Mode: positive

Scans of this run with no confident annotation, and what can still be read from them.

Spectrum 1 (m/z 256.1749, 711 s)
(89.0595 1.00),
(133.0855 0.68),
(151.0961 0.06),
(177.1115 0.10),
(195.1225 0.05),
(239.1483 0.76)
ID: [M+NH4]+ of C10H22O6; probably pentaethylene glycol, OCCOCCOCCOCCOCCO or a near isomer. Likely class: Organooxygen compounds. Confidence 0.75.
Possible structures for C10H22O6 [M+NH4]+ (probability): pentaethylene glycol, OCCOCCOCCOCCOCCO, p=0.46; other, p=0.54
Peaks: 89.0595 C4H9O2+; 151.0961 C6H15O4+; 177.1115 C8H17O4+; 195.1225 C8H19O5+; 239.1483 C10H23O6+

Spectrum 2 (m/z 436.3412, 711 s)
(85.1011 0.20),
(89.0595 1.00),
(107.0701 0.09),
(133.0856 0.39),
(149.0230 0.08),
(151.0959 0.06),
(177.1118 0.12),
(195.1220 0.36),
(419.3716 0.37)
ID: Tentative composition C26H46NO4+. Likely class: Benzene and substituted derivatives. A better scan would help confirm this. Confidence 0.81.
Peaks: 85.1011 C6H13+; 107.0701 C4H11O3+; 149.0230 C8H5O3+; 151.0959 C6H15O4+

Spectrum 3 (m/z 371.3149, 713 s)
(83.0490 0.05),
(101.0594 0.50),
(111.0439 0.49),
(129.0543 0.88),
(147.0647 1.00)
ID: Likely Di(2-ethylhexyl) adipate, CCCCC(CC)COC(=O)CCCCC(=O)OCC(CC)CCCC (C22H42O4, [M+H]+). Likely class: Fatty Acyls. Confidence 0.75.
Possible structures for C22H42O4 [M+H]+ (probability): Di(2-ethylhexyl) adipate, CCCCC(CC)COC(=O)CCCCC(=O)OCC(CC)CCCC, p=0.75; Dioctyl adipate, CCCCCCCCOC(=O)CCCCC(=O)OCCCCCCCC, p=0.07; other, p=0.18
Peaks: 83.0490 C5H7O+; 101.0594 C5H9O2+; 111.0439 C6H7O2+; 129.0543 C6H9O3+; 147.0647 C6H11O4+

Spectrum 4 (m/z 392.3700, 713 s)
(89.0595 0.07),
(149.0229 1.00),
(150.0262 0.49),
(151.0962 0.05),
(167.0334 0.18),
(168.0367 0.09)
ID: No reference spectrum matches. No confident formula. Fragments with one fitting formula: 151.0962 C6H15O4+, 89.0595 C4H9O2+.

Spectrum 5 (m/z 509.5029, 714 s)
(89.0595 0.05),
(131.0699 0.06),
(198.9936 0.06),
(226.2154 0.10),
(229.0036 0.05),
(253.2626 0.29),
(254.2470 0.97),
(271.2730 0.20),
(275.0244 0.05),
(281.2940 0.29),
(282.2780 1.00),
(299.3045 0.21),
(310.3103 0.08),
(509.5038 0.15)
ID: [M+H]+ of C32H64N2O2; probably N-[2-(tetradecanoylamino)ethyl]hexadecanamide, CCCCCCCCCCCCCCCC(=O)NCCNC(=O)CCCCCCCCCCCCC or a near isomer. Confidence 0.76.
Possible structures for C32H64N2O2 [M+H]+ (probability): N-[2-(tetradecanoylamino)ethyl]hexadecanamide, CCCCCCCCCCCCCCCC(=O)NCCNC(=O)CCCCCCCCCCCCC, p=0.76; other, p=0.24
Peaks: 226.2154 C14H28NO+; 253.2626 C16H33N2+; 254.2470 C16H32NO+; 271.2730 C16H35N2O+; 281.2940 C18H37N2+; 282.2780 C18H36NO+; 299.3045 C18H39N2O+; 310.3103 C20H40NO+; 509.5038 C32H65N2O2+ (precursor)

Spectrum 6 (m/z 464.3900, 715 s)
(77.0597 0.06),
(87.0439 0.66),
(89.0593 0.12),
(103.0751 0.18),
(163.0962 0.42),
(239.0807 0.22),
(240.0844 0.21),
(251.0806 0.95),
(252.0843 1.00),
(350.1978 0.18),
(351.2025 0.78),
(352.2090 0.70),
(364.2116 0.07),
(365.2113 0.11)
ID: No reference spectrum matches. No confident formula. Fragments with one fitting formula: 163.0962 C7H15O4+, 103.0751 C5H11O2+, 89.0593 C4H9O2+, 87.0439 C4H7O2+, 77.0597 C3H9O2+.

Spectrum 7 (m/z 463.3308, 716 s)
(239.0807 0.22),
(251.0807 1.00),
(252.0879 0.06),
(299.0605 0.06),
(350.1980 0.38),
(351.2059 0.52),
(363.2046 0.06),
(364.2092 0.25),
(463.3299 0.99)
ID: [M+H]+ of C30H42N2O2; a weak lead is 1,4-bis(octylamino)anthracene-9,10-dione, CCCCCCCCNc1ccc(NCCCCCCCC)c2c1C(=O)c1ccccc1C2=O or something close to it. Confidence 0.53.
Possible structures for C30H42N2O2 [M+H]+ (probability): 1,4-bis(octylamino)anthracene-9,10-dione, CCCCCCCCNc1ccc(NCCCCCCCC)c2c1C(=O)c1ccccc1C2=O, p=0.26; 1,4-bis(2-ethylhexylamino)anthracene-9,10-dione, CCCCC(CC)CNc1ccc(NCC(CC)CCCC)c2c1C(=O)c1ccccc1C2=O, p=0.26; other, p=0.48
Peaks: 239.0807 C14H11N2O2+; 251.0807 C15H11N2O2+; 350.1980 C22H26N2O2+•; 351.2059 C22H27N2O2+; 363.2046 C23H27N2O2+; 463.3299 C30H43N2O2+ (precursor)

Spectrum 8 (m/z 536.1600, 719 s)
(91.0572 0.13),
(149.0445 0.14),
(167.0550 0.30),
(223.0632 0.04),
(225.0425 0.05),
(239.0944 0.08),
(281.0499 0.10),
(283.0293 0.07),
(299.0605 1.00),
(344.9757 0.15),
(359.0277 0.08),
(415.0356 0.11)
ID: Reads as siloxane background ion. Confidence 0.95.

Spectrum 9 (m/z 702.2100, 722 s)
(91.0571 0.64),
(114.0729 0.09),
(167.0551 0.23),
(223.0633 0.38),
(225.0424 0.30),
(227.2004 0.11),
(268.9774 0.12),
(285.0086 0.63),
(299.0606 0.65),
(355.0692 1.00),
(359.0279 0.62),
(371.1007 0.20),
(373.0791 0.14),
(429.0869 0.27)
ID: Reads as siloxane background ion. Confidence 0.95.

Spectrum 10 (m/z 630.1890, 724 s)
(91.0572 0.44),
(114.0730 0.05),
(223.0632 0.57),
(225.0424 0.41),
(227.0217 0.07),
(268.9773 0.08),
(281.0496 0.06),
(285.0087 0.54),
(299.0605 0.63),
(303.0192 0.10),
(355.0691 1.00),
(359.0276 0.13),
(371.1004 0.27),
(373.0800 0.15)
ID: Reads as siloxane background ion. Confidence 0.95.

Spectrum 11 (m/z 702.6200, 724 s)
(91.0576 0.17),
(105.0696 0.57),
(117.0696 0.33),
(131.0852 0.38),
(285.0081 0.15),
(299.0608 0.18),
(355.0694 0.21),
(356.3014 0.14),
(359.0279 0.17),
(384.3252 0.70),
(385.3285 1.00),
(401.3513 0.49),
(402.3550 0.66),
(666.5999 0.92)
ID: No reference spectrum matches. No confident formula. Losses from the precursor: 2 H2O to 666.5999. Fragments with one fitting formula: 131.0852 C10H11+, 117.0696 C9H9+, 105.0696 C8H9+.

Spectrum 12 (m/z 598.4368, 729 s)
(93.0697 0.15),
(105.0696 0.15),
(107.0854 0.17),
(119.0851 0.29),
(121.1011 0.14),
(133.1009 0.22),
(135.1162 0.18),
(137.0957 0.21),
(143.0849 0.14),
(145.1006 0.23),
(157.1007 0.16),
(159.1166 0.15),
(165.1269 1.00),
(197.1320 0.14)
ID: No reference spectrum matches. Formula candidates: C37H61NO3P+ 0.13. Fragments with one fitting formula: 165.1269 C11H17O+, 159.1166 C12H15+, 157.1007 C12H13+, 143.0849 C11H11+, 137.0957 C9H13O+, 135.1162 C10H15+, 119.0851 C9H11+, 107.0854 C8H11+, 105.0696 C8H9+, 93.0697 C7H9+.

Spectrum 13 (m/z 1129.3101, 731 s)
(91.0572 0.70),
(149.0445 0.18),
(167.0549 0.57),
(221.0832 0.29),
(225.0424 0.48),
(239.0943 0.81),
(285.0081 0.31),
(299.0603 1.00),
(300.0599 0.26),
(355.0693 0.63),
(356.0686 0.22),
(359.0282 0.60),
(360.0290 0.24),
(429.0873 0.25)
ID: Reads as siloxane background ion. Confidence 0.95.

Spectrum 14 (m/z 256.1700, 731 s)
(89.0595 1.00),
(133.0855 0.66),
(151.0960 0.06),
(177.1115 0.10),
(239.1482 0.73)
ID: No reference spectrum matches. No confident formula.

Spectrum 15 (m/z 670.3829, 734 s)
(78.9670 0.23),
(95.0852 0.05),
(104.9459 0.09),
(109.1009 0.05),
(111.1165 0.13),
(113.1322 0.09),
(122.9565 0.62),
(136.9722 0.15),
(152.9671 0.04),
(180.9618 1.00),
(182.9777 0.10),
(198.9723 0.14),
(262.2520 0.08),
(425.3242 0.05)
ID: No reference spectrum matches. No confident formula. Fragments with one fitting formula: 113.1322 C8H17+, 111.1165 C8H15+, 95.0852 C7H11+.

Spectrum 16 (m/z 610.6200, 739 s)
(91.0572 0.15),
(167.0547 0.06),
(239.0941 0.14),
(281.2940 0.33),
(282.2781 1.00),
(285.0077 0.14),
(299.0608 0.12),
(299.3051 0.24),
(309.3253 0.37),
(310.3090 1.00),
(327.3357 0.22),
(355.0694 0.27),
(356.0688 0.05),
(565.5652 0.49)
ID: Reads as siloxane background ion. A better scan would help confirm this. Confidence 0.93.

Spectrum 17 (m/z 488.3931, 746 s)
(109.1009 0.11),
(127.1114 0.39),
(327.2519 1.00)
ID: Tentative composition C27H54NO6+.
Peaks: 109.1009 C8H13+; 127.1114 C8H15O+; 327.2519 C19H35O4+

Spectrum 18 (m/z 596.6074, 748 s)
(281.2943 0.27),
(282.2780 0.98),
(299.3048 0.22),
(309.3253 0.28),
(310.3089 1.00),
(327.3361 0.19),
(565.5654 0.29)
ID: Tentative composition C37H78N3O2+. Confidence 0.53.
Possible structures for C37H74N2O2 [M+NH4]+ (probability): N-[2-(heptadecanoylamino)ethyl]octadecanamide, CCCCCCCCCCCCCCCCCC(=O)NCCNC(=O)CCCCCCCCCCCCCCCC, p=0.50; other, p=0.50
Peaks: 281.2943 C18H37N2+; 282.2780 C18H36NO+; 299.3048 C18H39N2O+; 309.3253 C20H41N2+; 310.3089 C20H40NO+; 327.3361 C20H43N2O+; 565.5654 C36H73N2O2+

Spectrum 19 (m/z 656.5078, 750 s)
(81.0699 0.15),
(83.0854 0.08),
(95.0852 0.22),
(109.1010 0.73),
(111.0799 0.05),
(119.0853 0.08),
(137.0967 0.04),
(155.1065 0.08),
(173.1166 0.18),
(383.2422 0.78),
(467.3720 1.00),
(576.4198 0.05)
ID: Tentative composition C37H70NO8+.
Peaks: 81.0699 C6H9+; 83.0854 C6H11+; 95.0852 C7H11+; 109.1010 C8H13+; 111.0799 C7H11O+; 119.0853 C9H11+; 137.0967 C9H13O+; 155.1065 C9H15O2+; 173.1166 C9H17O3+; 383.2422 C21H35O6+; 467.3720 C28H51O5+

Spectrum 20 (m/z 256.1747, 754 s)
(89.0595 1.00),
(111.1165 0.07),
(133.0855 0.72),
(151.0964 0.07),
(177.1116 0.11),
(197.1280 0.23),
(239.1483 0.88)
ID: [M+NH4]+ of C10H22O6; probably pentaethylene glycol, OCCOCCOCCOCCOCCO or a near isomer. Confidence 0.74.
Possible structures for C10H22O6 [M+NH4]+ (probability): pentaethylene glycol, OCCOCCOCCOCCOCCO, p=0.45; other, p=0.55
Peaks: 89.0595 C4H9O2+; 111.1165 C8H15+; 151.0964 C6H15O4+; 177.1116 C8H17O4+; 239.1483 C10H23O6+

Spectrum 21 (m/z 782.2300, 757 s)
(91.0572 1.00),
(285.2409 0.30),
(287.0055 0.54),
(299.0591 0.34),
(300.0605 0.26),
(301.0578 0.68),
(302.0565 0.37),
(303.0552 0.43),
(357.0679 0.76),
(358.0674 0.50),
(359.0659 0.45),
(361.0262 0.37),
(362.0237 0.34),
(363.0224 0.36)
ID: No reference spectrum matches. No confident formula.

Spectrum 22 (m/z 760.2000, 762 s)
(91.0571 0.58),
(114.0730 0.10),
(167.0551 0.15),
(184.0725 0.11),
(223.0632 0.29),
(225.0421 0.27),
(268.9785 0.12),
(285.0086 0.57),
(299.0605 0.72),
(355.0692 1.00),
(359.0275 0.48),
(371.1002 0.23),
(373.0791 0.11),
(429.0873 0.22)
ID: Reads as siloxane background ion. Confidence 0.95.

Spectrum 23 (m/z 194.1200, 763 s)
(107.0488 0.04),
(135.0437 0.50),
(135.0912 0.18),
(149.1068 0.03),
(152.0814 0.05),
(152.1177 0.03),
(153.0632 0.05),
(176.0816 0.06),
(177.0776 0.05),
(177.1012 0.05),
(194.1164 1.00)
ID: Tentative composition C11H16NO2+. Confidence 0.75.
Peaks: 107.0488 C7H7O+; 135.0437 C8H7O2+; 194.1164 C11H16NO2+ (precursor)

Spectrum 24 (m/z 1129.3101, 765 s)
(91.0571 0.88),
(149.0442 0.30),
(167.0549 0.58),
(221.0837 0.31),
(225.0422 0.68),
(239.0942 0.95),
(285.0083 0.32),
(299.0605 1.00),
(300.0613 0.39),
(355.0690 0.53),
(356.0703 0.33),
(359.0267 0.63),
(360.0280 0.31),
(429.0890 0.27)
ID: Reads as siloxane background ion. Confidence 0.95.

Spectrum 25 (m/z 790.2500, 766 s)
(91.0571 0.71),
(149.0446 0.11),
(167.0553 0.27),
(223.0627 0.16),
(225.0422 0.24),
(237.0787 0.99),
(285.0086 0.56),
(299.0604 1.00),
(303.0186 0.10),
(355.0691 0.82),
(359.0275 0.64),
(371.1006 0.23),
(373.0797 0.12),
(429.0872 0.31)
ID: Reads as siloxane background ion. Confidence 0.95.

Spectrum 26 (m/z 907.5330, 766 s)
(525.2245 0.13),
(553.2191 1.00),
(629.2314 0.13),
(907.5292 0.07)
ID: Tentative composition C55H72N4NaO6+. Confidence 0.63.
Possible structures for C55H72N4O6 [M+Na]+ (probability): Pheophytin-b, C=Cc1c(C)c2cc3nc(c4c5[nH]c(cc6nc(cc1[nH]2)C(C=O)=C6CC)c(C)c5C(=O)C4C(=O)OC)C(CCC(=O)OCC=C(C)CCCC(C)CCCC(C)CCCC(C)C)C3C, p=0.30; other, p=0.70
Peaks: 553.2191 C33H30N4NaO3+; 907.5292 C55H72N4NaO6+ (precursor)

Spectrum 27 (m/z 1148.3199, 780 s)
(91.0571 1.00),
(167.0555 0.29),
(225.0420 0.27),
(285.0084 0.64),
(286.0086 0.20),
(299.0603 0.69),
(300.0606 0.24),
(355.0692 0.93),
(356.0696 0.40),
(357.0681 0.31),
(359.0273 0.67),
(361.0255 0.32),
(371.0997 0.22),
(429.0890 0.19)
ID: Reads as siloxane background ion. Confidence 0.95.

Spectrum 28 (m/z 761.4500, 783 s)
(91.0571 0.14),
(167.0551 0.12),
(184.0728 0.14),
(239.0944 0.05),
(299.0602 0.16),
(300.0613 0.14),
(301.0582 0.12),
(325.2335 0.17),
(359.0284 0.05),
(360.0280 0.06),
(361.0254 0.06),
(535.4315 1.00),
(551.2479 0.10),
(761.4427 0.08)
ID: Tentative composition C37H70NaO12S+. This ion alone may not settle the call. Confidence 0.73.
Peaks: 91.0571 C4H11S+; 167.0551 C5H11O6+; 184.0728 C9H12O4+•; 239.0944 C9H19O5S+; 299.0602 C9H15O11+; 301.0582 C9H17O9S+; 325.2335 C17H34NaO4+; 551.2479 C23H44NaO11S+; 761.4427 C37H70NaO12S+ (precursor)

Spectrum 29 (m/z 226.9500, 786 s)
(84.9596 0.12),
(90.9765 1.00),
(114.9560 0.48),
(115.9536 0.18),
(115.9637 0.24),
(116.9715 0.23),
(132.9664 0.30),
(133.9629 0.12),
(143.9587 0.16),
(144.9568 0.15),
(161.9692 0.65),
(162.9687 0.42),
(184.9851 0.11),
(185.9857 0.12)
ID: Reads as inorganic or metal-containing ion. Confidence 0.80.
